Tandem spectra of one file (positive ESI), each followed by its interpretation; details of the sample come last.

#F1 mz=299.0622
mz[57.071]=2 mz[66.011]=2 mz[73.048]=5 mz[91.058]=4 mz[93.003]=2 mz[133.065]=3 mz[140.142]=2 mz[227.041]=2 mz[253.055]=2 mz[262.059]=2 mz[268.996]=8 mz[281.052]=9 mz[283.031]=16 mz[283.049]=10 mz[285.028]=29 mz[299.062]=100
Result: Reads as metal adduct ion. Retention time: 857 s.

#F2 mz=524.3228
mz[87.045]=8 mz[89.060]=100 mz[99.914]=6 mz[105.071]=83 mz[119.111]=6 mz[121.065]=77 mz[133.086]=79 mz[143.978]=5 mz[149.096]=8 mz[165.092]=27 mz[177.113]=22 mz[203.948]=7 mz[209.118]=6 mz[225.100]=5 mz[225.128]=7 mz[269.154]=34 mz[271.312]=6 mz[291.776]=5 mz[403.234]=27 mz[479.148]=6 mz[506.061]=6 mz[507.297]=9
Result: Best ion formula, uncertain: C28H46NO8+. Retention time: 858 s.
Annotated peaks: 87.045: C4H7O2+; 105.071: C8H9+; 121.065: C8H9O+; 149.096: C10H13O+; 165.092: C10H13O2+; 209.118: C12H17O3+; 225.128: C16H17O+; 269.154: C18H21O2+; 403.234: C20H35O8+; 507.297: C28H43O8+ (loss of NH3)

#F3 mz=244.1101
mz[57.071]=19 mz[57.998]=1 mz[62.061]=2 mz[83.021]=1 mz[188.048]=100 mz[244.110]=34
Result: Losses from the precursor: C4H8 to 188.048. Formula candidates: C11H19NO3P+ (score 0.24, explains 55%). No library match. Retention time: 858 s.

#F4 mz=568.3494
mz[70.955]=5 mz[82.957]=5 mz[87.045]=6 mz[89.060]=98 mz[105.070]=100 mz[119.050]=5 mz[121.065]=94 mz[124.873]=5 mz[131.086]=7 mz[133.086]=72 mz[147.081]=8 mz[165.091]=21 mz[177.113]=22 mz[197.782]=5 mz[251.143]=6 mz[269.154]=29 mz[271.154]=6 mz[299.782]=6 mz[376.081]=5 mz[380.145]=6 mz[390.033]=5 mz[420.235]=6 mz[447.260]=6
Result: Likely formula C30H46O9 ([M+NH4]+, ion C30H50NO9+). Retention time: 859 s.
Structure candidates for C30H46O9 [M+NH4]+, most likely first: CC(c1ccccc1)c1ccc(OCCOCCOCCOCCOCCOCCOCCOCCO)cc1 (in silico) (0.10); something else (0.90)
Annotated peaks: 87.045: C4H7O2+; 89.060: C4H9O2+; 105.070: C8H9+; 119.050: C8H7O+; 121.065: C8H9O+; 131.086: C10H11+; 133.086: C6H13O3+; 147.081: C10H11O+; 165.091: C10H13O2+; 177.113: C8H17O4+; 269.154: C18H21O2+; 447.260: C22H39O9+

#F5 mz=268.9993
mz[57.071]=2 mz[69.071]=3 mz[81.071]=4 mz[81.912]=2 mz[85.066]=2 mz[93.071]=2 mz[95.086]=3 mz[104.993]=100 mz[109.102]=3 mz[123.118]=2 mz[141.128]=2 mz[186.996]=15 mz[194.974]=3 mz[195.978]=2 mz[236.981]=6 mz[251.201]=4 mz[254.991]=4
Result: Probably not a sample metabolite as such: salt cluster ion, C6H9O6Na4+. Retention time: 860 s.

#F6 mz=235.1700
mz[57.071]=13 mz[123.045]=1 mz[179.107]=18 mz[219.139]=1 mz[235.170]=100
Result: Likely 3,5-Ditert-butyl-4-hydroxybenzaldehyde, CC(C)(C)c1cc(C=O)cc(C(C)(C)C)c1O (C15H22O2, [M+H]+). Retention time: 860 s.
Structure candidates for C15H22O2 [M+H]+, most likely first: 3,5-Ditert-butyl-4-hydroxybenzaldehyde, CC(C)(C)c1cc(C=O)cc(C(C)(C)C)c1O (0.88); 3,5-Di-tert-butylsalicylaldehyde, CC(C)(C)c1cc(C=O)c(O)c(C(C)(C)C)c1 (0.06); something else (0.06)
Annotated peaks: 57.071: C4H9+; 123.045: C7H7O2+; 179.107: C11H15O2+ (loss of C4H8); 235.170: C15H23O2+ (precursor)

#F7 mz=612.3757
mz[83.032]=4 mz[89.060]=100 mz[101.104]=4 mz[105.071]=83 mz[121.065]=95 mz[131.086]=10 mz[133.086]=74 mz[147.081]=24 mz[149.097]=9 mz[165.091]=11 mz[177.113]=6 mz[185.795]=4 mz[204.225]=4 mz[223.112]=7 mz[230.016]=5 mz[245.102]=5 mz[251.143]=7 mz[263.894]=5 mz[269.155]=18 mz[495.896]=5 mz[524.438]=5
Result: Likely formula C32H50O10 ([M+NH4]+, ion C32H54NO10+). Retention time: 862 s.
Structure candidates for C32H50O10 [M+NH4]+, most likely first: CC(c1ccccc1)c1ccc(OCCOCCOCCOCCOCCOCCOCCOCCOCCO)cc1 (in silico) (0.09); OCCOCCOCCOCCOCCOCCOCCOCCOCCOc1ccccc1CCc1ccccc1 (in silico) (0.03); something else (0.88)
Annotated peaks: 89.060: C4H9O2+; 105.071: C8H9+; 121.065: C8H9O+; 131.086: C10H11+; 133.086: C6H13O3+; 147.081: C10H11O+; 149.097: C10H13O+; 165.091: C10H13O2+; 177.113: C8H17O4+; 223.112: C16H15O+; 230.016: C4H8NO10+; 245.102: C11H17O6+; 269.155: C18H21O2+

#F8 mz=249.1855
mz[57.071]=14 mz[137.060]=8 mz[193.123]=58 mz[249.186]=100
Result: Likely 3',5'-Bis(tert-butyl)-4'-hydroxyacetophenone, CC(=O)c1cc(C(C)(C)C)c(O)c(C(C)(C)C)c1 (C16H24O2, [M+H]+). Retention time: 866 s.
Structure candidates for C16H24O2 [M+H]+, most likely first: 3',5'-Bis(tert-butyl)-4'-hydroxyacetophenone, CC(=O)c1cc(C(C)(C)C)c(O)c(C(C)(C)C)c1 (0.76); 1-(3,5-ditert-butyl-2-hydroxyphenyl)ethanone, CC(=O)c1cc(C(C)(C)C)cc(C(C)(C)C)c1O (0.03); 7-tert-butyl-2,2,8-trimethyl-3,4-dihydrochromen-6-ol, Cc1c2c(cc(O)c1C(C)(C)C)CCC(C)(C)O2 (0.03); something else (0.18)
Annotated peaks: 57.071: C4H9+; 137.060: C8H9O2+; 193.123: C12H17O2+ (loss of C4H8); 249.186: C16H25O2+ (precursor)

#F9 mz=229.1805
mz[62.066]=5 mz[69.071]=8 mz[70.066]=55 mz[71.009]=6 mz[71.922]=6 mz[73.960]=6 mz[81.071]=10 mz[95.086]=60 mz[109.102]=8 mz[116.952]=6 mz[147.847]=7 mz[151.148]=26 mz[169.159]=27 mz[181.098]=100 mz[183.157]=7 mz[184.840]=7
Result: Losses from the precursor: C2H4O2 to 169.159. Low-mass fragments fit 169.159 C11H21O+, 151.148 C11H19+, 109.102 C8H13+, 95.086 C7H11+. No formula scored well. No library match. Retention time: 867 s.

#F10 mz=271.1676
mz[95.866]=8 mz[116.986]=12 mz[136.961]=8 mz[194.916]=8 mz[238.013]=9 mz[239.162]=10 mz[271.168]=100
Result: Composition C16H24NaO2+; not identified further. This ion alone may not settle the call. Retention time: 869 s.

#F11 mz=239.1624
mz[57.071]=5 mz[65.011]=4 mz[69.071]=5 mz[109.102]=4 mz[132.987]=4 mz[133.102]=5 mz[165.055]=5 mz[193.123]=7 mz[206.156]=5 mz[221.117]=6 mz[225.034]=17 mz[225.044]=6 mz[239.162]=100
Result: Best ion formula, uncertain: C12H24NaO3+. This ion alone may not settle the call. Retention time: 869 s.

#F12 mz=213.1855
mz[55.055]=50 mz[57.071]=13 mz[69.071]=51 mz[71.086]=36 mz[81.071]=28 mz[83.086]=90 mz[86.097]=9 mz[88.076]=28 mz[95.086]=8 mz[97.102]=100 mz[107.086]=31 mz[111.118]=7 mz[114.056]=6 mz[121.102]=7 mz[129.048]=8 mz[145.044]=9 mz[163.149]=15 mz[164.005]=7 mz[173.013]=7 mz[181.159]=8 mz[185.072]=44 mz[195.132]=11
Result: Likely formula C13H24O2 ([M+H]+, ion C13H25O2+). Retention time: 871 s.
Annotated peaks: 55.055: C4H7+; 57.071: C4H9+; 69.071: C5H9+; 71.086: C5H11+; 81.071: C6H9+; 83.086: C6H11+; 95.086: C7H11+; 97.102: C7H13+; 107.086: C8H11+; 111.118: C8H15+; 163.149: C12H19+ (loss of CH6O2); 181.159: C12H21O+ (loss of CH4O)

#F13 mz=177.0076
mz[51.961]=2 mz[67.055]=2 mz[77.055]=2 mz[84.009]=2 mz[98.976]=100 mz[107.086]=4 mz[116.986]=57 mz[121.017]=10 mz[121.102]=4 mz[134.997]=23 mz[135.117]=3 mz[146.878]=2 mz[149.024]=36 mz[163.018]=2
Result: Probably not a sample metabolite as such: calcium adduct ion, CaC4H9O5+. Retention time: 872 s.

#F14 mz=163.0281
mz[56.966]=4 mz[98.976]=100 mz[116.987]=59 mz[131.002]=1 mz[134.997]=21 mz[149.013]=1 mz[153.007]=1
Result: Reads as inorganic or metal-containing ion. Retention time: 873 s.

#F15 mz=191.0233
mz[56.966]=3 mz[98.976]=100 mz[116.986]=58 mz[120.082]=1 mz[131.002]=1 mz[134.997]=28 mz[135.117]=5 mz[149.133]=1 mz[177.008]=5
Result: Probably not a sample metabolite as such: calcium adduct ion, CaC5H11O5+. Retention time: 874 s.

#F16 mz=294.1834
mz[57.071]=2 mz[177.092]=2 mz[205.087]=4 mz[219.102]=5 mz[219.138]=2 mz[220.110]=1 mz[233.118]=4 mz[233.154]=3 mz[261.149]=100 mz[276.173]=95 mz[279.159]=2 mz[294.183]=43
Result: Losses from the precursor: H2O to 276.173. Formula candidates: C18H25NNaO+ (score 0.10, explains 80%); C13H29NO4P+ (score 0.09, explains 84%). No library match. Retention time: 875 s.

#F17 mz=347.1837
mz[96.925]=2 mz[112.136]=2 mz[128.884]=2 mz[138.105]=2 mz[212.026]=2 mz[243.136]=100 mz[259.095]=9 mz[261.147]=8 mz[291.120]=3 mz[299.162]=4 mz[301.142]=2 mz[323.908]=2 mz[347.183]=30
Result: Best ion formula, uncertain: C18H28NaO5+. This scan alone may not settle the call. Retention time: 875 s.
Annotated peaks: 243.136: C14H20NaO2+; 259.095: C13H16NaO4+ (loss of C5H12O); 261.147: C14H22NaO3+ (loss of C4H6O2); 347.183: C18H28NaO5+ (precursor)

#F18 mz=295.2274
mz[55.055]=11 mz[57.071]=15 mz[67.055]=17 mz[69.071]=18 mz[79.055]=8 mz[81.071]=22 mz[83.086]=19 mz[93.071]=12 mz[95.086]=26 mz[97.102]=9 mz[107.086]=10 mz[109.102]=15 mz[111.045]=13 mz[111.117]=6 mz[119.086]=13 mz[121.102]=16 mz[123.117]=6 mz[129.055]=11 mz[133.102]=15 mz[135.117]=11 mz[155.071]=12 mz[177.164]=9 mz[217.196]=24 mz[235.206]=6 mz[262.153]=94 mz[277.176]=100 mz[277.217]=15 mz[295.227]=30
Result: Best ion formula, uncertain: C18H31O3+. Retention time: 875 s.
Annotated peaks: 55.055: C4H7+; 57.071: C4H9+; 67.055: C5H7+; 69.071: C5H9+; 79.055: C6H7+; 81.071: C6H9+; 83.086: C6H11+; 93.071: C7H9+; 95.086: C7H11+; 97.102: C7H13+; 107.086: C8H11+; 109.102: C8H13+; 111.045: C6H7O2+; 111.117: C8H15+; 119.086: C9H11+; 121.102: C9H13+; 123.117: C9H15+; 129.055: C6H9O3+; 133.102: C10H13+; 135.117: C10H15+; 155.071: C8H11O3+; 177.164: C13H21+; 217.196: C16H25+ (loss of C2H6O3); 235.206: C16H27O+ (loss of C2H4O2); 277.217: C18H29O2+ (loss of H2O); 295.227: C18H31O3+ (precursor)

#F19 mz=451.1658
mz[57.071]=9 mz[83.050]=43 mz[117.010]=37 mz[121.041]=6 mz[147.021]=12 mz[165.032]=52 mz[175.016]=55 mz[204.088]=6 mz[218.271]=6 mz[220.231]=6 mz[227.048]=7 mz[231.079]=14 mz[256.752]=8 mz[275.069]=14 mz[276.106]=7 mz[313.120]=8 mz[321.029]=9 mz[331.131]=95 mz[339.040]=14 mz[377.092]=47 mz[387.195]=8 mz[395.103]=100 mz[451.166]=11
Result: Best ion formula, uncertain: C19H33O8P2+. Retention time: 875 s.
Annotated peaks: 57.071: C4H9+; 83.050: C5H7O+; 147.021: C5H8O3P+; 165.032: C5H10O4P+; 175.016: C6H8O4P+; 227.048: C10H12O4P+; 231.079: C10H16O4P+; 321.029: C11H15O7P2+; 339.040: C11H17O8P2+; 377.092: C15H23O7P2+ (loss of C4H10O); 395.103: C15H25O8P2+ (loss of C4H8); 451.166: C19H33O8P2+ (precursor)

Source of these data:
Organism or sample type: Pseudomonas fluorescens
Acquired on: Q Exactive
Preparation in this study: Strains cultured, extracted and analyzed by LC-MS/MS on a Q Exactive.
Strain: Pf3
Project: Tiny Earth JGI strains Batch 1
